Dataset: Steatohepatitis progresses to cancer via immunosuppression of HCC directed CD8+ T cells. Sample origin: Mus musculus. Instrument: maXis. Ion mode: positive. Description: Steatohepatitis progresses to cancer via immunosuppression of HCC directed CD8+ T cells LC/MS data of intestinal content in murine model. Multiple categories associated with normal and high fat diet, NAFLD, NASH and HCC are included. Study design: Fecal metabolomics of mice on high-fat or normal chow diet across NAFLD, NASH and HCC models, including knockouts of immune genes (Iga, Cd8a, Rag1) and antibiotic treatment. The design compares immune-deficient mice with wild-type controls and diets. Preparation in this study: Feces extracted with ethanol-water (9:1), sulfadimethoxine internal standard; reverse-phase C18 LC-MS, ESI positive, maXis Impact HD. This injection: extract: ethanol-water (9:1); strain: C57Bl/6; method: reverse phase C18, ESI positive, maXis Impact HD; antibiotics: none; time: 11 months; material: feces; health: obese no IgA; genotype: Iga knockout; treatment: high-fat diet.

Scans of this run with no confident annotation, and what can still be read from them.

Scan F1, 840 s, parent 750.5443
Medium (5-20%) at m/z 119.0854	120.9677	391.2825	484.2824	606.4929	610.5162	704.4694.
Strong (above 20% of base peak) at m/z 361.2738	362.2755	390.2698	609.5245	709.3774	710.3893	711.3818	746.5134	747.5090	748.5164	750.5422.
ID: Tentative composition C43H77NO7P+.

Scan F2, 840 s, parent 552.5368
Weak (below 5%) at m/z 85.0255	111.1221	277.2455	282.2410 [C17H32NO2+]	283.2912	298.2451	301.3083 [C19H41O2+]	537.5864.
Medium (5-20%) at m/z 264.2670 [C18H34N+]	270.2778 [C17H36NO+]	286.2769 [C17H36NO2+]	296.2909	316.1994	516.4918	550.6312.
Strong (above 20% of base peak) at m/z 282.2786 [C18H36NO+]	300.2913 [C18H38NO2+]	552.5369 [precursor].
ID: Tentatively the lipid Cer 35:1;O2 (C35H69NO3, [M+H]+).

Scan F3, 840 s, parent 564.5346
Medium (5-20%) at m/z 109.1006 [C8H13+]	173.0925	250.2488	252.2600	258.1583	263.2555	265.2745	280.2662 [C18H34NO+]	300.2938	528.5217	548.5482	562.4896	564.5323 [precursor].
Strong (above 20% of base peak) at m/z 262.2523 [C18H32N+]	264.2673 [C18H34N+]	546.5298 [C36H68NO2+ loss of H2O]	547.5320	561.4941.
ID: Ion C36H70NO3+, likely [M+H]+ of C36H69NO3; structure open. This scan alone may not settle the call.

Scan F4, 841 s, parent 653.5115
Weak (below 5%) at m/z 189.1223	194.1304	233.1531	236.1358	247.1686	259.2031 [C16H28NaO+]	275.1613 [C15H24NaO3+]	289.1768 [C16H26NaO3+]	290.1873	346.2514	347.2540	348.2545	651.4985.
Strong (above 20% of base peak) at m/z 653.5110 [precursor].
ID: Tentative composition C40H70NaO5+. Another ion of the same compound would help confirm this.

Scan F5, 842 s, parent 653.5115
Weak (below 5%) at m/z 179.1026 [C9H16NaO2+]	189.1251 [C11H18NaO+]	194.1293	203.1438 [C14H19O+]	233.1514	236.1412	247.1698 [C16H23O2+]	275.1609 [C15H24NaO3+]	289.1793	290.1802	307.2625	346.2497	347.2515	615.5378	651.4905.
Strong (above 20% of base peak) at m/z 653.5108 [precursor].
ID: Tentative composition C40H70NaO5+. Another ion of the same compound would help confirm this.

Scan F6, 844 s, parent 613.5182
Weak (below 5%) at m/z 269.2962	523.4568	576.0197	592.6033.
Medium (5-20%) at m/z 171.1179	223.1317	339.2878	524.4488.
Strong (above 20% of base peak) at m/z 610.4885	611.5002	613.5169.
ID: Tentative composition C40H69O4+. This scan alone may not settle the call.

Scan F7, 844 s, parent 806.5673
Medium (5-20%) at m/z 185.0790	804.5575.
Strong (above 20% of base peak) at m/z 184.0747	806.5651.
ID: Ion C46H81NO8P+, likely [M+H]+ of C46H80NO8P; structure open.

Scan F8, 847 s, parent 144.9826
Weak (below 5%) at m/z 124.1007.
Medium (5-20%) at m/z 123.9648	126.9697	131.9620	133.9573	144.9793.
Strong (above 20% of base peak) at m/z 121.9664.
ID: Reads as inorganic or metal-containing ion.

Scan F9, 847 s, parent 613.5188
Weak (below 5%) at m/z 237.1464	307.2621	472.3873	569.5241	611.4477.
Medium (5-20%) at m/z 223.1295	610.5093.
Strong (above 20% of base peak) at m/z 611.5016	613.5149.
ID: Tentative composition C40H69O4+. This scan alone may not settle the call.

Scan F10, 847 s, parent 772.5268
Medium (5-20%) at m/z 79.0570	184.0768 [C12H10NO+]	230.2042	279.2666	389.2636	592.5371	610.5135	631.5054 [C41H68NaO3+]	632.5097	768.4937	769.4850	769.5426	769.5992	770.5997.
Strong (above 20% of base peak) at m/z 164.0082 [C2H8NNaO4P+]	729.4855 [C41H71NaO7P+ loss of C2H5N]	730.4916	772.5286 [precursor].
ID: Tentative composition C43H76NNaO7P+.

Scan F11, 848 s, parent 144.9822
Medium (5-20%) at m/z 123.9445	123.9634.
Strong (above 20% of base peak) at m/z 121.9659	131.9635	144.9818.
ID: Reads as inorganic or metal-containing ion.

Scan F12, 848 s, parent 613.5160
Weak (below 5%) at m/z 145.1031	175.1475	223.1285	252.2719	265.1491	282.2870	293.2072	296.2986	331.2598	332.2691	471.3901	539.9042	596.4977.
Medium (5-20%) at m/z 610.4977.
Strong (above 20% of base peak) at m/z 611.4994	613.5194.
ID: Tentative composition C40H69O4+. This scan alone may not settle the call.

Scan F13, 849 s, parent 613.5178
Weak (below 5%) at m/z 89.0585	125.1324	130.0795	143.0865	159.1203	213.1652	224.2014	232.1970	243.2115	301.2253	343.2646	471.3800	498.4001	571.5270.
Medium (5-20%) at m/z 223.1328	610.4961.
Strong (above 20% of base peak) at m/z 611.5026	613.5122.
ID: Fragments with one fitting formula: 143.0865 C11H11+, 125.1324 C9H17+. Formula candidates: C35H69N2O6+ (score 0.12, explains 73%). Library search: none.

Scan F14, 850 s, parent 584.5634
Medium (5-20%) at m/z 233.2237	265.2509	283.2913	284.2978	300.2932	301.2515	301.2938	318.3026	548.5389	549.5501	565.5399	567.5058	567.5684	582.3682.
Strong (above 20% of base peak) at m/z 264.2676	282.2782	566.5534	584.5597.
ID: Composition C36H74NO4+; not identified further.

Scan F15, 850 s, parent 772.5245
Medium (5-20%) at m/z 120.9654	124.9991	164.0132	165.0207	184.0717	329.2580	389.3162	426.2420	443.2533	463.2169	632.5088	649.5195	768.6330	769.5801	769.6564	770.6123.
Strong (above 20% of base peak) at m/z 729.4784 [C41H71NaO7P+ loss of C2H5N]	772.5281 [precursor].
ID: Tentatively the lipid PE O-38:6 (C43H76NO7P, [M+Na]+). Another ion of the same compound would help confirm this.

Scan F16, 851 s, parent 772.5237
Medium (5-20%) at m/z 117.0716	120.9721	145.9967 [C2H6NNaO3P+]	164.0075 [C2H8NNaO4P+]	221.1530	445.3367	463.2250	631.5059 [C41H68NaO3+]	632.5092	729.6331	730.4913	768.5112	768.6190	769.5002	770.4968.
Strong (above 20% of base peak) at m/z 184.0763 [C12H10NO+]	729.4814 [C41H71NaO7P+ loss of C2H5N]	772.5253 [precursor].
ID: Tentative composition C43H76NNaO7P+. Another ion of the same compound would help confirm this.

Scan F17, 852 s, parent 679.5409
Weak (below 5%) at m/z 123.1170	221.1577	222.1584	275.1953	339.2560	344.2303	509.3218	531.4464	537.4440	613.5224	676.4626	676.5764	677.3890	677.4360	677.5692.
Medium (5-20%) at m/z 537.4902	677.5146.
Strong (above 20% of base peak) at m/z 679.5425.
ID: Fragments with one fitting formula: 123.1170 C9H15+. Formula: undetermined. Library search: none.

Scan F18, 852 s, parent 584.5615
Medium (5-20%) at m/z 81.0688 [C6H9+]	83.0836	233.2256 [C17H29+]	265.2761	283.2808	284.2913	285.3065	300.2934	301.2927	326.2726	548.5468	564.5425	567.5474	582.5144.
Strong (above 20% of base peak) at m/z 264.2696 [C18H34N+]	282.2804 [C18H36NO+]	566.5500 [C36H72NO3+ loss of H2O]	584.5573 [precursor].
ID: Tentative composition C36H74NO4+.

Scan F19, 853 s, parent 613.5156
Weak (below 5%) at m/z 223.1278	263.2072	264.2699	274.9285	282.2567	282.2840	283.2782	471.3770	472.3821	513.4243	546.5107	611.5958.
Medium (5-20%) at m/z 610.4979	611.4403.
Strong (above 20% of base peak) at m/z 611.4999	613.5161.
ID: Tentative composition C40H69O4+. This scan alone may not settle the call.

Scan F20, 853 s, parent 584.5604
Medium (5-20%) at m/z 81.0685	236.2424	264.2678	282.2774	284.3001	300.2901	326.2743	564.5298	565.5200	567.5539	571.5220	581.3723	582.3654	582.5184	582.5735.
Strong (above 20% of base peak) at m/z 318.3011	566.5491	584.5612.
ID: Tentative composition C36H74NO4+. This scan alone may not settle the call.

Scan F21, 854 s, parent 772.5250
Medium (5-20%) at m/z 84.0801 [C5H10N+]	109.0994	145.9927	146.9801	443.2609	463.2254	550.3179	609.4995	610.5184	629.0923	730.4843 [C40H70NNaO7P+ loss of C3H6]	768.4813	769.6073.
Strong (above 20% of base peak) at m/z 164.0093	184.0761 [C12H10NO+]	631.5094	729.4755	772.5206 [precursor].
ID: Tentative composition C43H76NNaO7P+. Class: Glycerophospholipids. Another ion of the same compound would help confirm this.

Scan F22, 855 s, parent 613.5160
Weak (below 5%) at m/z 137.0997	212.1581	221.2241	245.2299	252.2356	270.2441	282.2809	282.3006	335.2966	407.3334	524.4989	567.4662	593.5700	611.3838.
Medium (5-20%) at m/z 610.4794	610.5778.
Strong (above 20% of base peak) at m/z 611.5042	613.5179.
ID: Tentative composition C40H69O4+. This scan alone may not settle the call.

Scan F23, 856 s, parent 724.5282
Medium (5-20%) at m/z 91.0503	132.0992	136.0465	163.1149	236.9929 [C10H6O5P+]	263.2406	279.2715	280.2716	319.2322	365.2656	584.5062 [C38H66NO3+]	666.4763.
Strong (above 20% of base peak) at m/z 361.2747 [C23H37O3+]	362.2760	364.2594 [C18H39NO4P+]	542.4890	583.5078 [C39H67O3+]	724.5285 [precursor].
ID: Probably PE O-36:5, C41H74NO7P, as [M+H]+.

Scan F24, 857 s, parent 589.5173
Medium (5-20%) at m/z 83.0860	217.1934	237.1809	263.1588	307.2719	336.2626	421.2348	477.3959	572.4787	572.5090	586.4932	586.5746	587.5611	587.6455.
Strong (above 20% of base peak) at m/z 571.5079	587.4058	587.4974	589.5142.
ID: Tentative composition C38H69O4+. This scan alone may not settle the call.

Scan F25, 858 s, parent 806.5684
Weak (below 5%) at m/z 264.2745.
Medium (5-20%) at m/z 124.9998 [C2H6O4P+]	185.0773	803.5479.
Strong (above 20% of base peak) at m/z 184.0743	806.5688 [precursor].
ID: Ion C46H81NO8P+, likely [M+H]+ of C46H80NO8P; structure open. Class: Glycerophospholipids.
